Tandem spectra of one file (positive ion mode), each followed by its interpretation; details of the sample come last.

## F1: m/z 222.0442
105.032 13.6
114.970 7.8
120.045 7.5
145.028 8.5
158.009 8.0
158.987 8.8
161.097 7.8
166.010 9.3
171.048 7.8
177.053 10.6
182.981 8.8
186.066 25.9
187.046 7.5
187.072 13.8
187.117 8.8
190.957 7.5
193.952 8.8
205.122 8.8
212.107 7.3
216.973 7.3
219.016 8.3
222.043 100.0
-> Ion formula C10H9ClN3O+; adduct and structure open. A better scan would help confirm this. RT = 1.8 min

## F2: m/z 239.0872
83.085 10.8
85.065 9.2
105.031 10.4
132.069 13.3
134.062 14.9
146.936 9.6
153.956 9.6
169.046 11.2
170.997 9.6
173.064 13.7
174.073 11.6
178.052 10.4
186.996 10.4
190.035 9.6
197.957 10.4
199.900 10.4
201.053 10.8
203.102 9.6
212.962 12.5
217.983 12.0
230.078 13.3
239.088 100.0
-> Tentative composition C10H16NaO5+. This ion alone may not settle the call. RT = 2.9 min

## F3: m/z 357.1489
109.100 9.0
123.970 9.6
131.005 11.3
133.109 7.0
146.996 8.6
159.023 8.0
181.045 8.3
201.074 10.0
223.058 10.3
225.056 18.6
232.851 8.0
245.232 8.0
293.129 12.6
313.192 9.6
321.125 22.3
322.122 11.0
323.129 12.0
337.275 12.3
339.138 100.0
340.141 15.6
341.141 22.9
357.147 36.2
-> Losses from the precursor: H2O to 339.138. RT = 6.9 min

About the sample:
Source: Citrus sinensis
Mass spectrometer: maXis 4G
Run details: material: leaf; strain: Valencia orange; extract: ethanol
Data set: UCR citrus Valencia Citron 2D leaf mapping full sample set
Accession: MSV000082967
